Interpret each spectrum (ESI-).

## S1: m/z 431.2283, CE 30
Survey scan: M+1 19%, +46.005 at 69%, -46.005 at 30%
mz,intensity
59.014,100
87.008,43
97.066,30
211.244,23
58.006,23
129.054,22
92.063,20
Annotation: Best ion formula, uncertain: C21H35O9-. (p = 0.87). RT 18.0 min.
Annotated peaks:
m/z 59.014 C2H3O2-
m/z 87.008 C3H3O3-
m/z 92.063 C7H8-•
m/z 97.066 C6H9O-
m/z 211.244 C15H31-

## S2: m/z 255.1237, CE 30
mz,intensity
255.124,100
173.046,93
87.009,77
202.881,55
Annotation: Composition C13H19O5-; not identified further. A better scan would help confirm this. (p = 0.96) The spectrum may be mixed. RT 18.0 min.
Annotated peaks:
m/z 87.009 C3H3O3- (C10H16O2 lost)
m/z 173.046 C7H9O5- (C6H10 lost)
m/z 255.124 C13H19O5- (precursor)

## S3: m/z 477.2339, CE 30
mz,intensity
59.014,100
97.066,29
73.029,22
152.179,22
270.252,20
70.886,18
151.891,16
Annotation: Composition C22H37O11-; not identified further. A better scan would help confirm this. (p = 0.94) The spectrum may be mixed. RT 18.0 min.
Annotated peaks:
m/z 59.014 C2H3O2-
m/z 73.029 C3H5O2-
m/z 97.066 C6H9O-

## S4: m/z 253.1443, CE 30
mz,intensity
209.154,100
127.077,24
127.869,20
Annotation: Likely formula C14H22O4 ([M-H]-, ion C14H21O4-). (p = 0.82) The spectrum may be mixed. RT 18.0 min.
Annotated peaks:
m/z 127.077 C7H11O2- (C7H10O2 lost)
m/z 209.154 C13H21O2- (CO2 lost)
Chance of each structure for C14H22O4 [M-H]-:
C=C1C(=O)OC(CCCCCCCC)C1C(=O)O 0.26
4-methyl-2-octyl-5-oxo-2H-furan-3-carboxylic acid, CCCCCCCCC1OC(=O)C(C)=C1C(=O)O 0.04
none of these 0.70

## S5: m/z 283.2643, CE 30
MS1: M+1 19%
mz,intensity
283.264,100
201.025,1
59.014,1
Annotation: Composition C18H35O2-; not identified further. Possibly formed in the source. RT 18.0 min.

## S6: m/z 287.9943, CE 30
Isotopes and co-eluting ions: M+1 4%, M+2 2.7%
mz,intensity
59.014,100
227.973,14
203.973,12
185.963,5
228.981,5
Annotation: Losses from the precursor: C2H4O2 to 227.973. Ranked ion formulas (unconfirmed): C8H8N3O5P2- 0.54; C6H11NO8PS- 0.34. The first would be C8H9N3O5P2 as [M-H]-. Assuming C8H8N3O5P2-: fragments: 227.973 C6H4N3O3P2-, 203.973 C4H4N3O3P2-, 59.014 C2H3O2-. RT 18.0 min.

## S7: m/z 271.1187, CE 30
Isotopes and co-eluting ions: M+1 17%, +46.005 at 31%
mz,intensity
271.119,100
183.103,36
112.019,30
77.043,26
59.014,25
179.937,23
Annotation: Best ion formula, uncertain: C13H19O6-. A better scan would help confirm this. RT 18.0 min.

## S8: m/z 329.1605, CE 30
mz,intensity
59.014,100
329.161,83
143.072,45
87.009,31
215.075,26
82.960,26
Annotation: Best ion formula, uncertain: C16H25O7-. A better scan would help confirm this. (p = 0.90) The spectrum may be mixed. RT 18.1 min.
Annotated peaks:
m/z 59.014 C2H3O2-
m/z 87.009 C3H3O3-
m/z 143.072 C7H11O3- (C9H14O4 lost)
m/z 329.161 C16H25O7- (precursor)

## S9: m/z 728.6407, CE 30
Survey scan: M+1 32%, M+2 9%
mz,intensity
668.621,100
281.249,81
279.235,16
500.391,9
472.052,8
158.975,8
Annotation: Likely formula C41H83NO5 ([M+CH3COO]-, ion C43H86NO7-). Class: Sphingolipids. (p = 0.71). RT 18.1 min.
Annotated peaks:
m/z 281.249 C18H33O2-
m/z 668.621 C41H82NO5- (C2H4O2 lost)

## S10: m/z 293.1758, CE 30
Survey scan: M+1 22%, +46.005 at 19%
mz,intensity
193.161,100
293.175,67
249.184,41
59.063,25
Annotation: Composition C17H25O4-; not identified further. A better scan would help confirm this. RT 18.1 min.

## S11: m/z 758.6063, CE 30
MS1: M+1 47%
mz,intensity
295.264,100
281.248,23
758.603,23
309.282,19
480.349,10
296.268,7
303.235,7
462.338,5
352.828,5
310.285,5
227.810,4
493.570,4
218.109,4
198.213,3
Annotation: Tentatively the lipid PE O-38:1 (C43H86NO7P, [M-H]-). A better scan would help confirm this. (p = 0.66). RT 18.1 min.
Annotated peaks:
m/z 295.264 C19H35O2-
m/z 758.603 C43H85NO7P- (precursor)

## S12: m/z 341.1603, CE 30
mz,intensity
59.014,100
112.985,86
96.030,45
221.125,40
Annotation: Best ion formula, uncertain: C17H25O7-. The spectrum may be mixed. RT 18.1 min.

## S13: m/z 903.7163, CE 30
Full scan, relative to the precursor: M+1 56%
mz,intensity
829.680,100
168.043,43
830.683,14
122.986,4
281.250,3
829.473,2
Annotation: Tentatively the lipid SM 43:1;O3 (C48H97N2O7P, [M+CH3COO]-). (p = 0.68). RT 18.1 min.
Annotated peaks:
m/z 168.043 C4H11NO4P-
m/z 829.680 C47H94N2O7P- (C3H6O2 lost)

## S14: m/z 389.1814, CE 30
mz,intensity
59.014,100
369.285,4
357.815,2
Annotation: Best ion formula, uncertain: C18H29O9-. (p = 0.87) The spectrum may be mixed. RT 18.1 min.
Annotated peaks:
m/z 59.014 C2H3O2-

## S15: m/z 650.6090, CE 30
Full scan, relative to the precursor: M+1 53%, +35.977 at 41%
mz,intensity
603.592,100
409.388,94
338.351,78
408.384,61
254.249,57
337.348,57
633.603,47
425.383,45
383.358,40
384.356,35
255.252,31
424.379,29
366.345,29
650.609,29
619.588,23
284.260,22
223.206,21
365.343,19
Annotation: Composition C41H80NO4-; not identified further. RT 18.1 min.

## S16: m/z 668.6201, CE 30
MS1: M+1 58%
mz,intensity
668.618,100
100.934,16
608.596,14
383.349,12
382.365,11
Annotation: Reads as inorganic or metal-containing ion. A better scan would help confirm this. (p = 0.78). RT 18.1 min.

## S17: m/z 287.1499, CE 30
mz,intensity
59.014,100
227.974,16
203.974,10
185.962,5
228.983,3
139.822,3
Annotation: Best ion formula, uncertain: C14H23O6-. (p = 0.57) The spectrum may be mixed. RT 18.1 min.
Annotated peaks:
m/z 59.014 C2H3O2-

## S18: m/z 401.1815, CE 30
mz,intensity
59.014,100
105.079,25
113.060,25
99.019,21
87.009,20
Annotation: Best ion formula, uncertain: C19H29O9-. A better scan would help confirm this. (p = 0.84) The spectrum may be mixed. RT 18.1 min.
Annotated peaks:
m/z 59.014 C2H3O2-
m/z 87.009 C3H3O3-
m/z 113.060 C6H9O2-

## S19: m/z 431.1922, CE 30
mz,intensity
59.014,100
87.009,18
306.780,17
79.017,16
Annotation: Best ion formula, uncertain: C20H31O10-. (p = 0.64) The spectrum may be mixed. RT 18.1 min.
Annotated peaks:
m/z 59.014 C2H3O2-
m/z 87.009 C3H3O3-

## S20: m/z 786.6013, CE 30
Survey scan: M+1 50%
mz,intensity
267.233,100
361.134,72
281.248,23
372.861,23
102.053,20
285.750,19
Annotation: Composition C44H85NO8P-; not identified further. A better scan would help confirm this. RT 18.1 min.

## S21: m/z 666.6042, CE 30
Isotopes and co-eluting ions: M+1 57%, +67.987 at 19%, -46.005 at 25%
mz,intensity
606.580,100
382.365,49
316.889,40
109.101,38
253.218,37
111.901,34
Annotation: Best ion formula, uncertain: C41H80NO5-. RT 18.1 min.

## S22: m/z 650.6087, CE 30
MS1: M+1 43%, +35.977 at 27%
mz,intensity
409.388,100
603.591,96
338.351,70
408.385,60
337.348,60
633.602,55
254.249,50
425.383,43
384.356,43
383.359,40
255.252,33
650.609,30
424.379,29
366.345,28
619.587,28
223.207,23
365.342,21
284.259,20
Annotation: Composition C41H80NO4-; not identified further. RT 18.1 min.

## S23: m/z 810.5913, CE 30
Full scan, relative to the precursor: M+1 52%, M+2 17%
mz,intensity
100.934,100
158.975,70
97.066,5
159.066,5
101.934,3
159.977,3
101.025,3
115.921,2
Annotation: Unassigned. RT 18.1 min.

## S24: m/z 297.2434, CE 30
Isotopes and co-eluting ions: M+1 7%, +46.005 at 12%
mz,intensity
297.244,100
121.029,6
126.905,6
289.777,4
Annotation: Composition C18H33O3-; not identified further. A better scan would help confirm this. RT 18.1 min.

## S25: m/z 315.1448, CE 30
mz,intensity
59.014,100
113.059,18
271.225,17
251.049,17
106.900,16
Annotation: Best ion formula, uncertain: C15H23O7-. A better scan would help confirm this. (p = 0.90) The spectrum may be mixed. RT 18.1 min.
Annotated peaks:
m/z 59.014 C2H3O2-

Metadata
Source: Caenorhabditis elegans
MS platform: Thermo Orbitrap ID-X Tribrid
Genotype: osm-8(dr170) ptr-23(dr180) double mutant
Medium: NGM plates with OP50, 51 mM NaCl
Material: whole worms (day 1 adults)
Method: negative mode lipidomics, C18
Time: day 1 adult
Run details: sample source: C.Elegans tissue
Dataset: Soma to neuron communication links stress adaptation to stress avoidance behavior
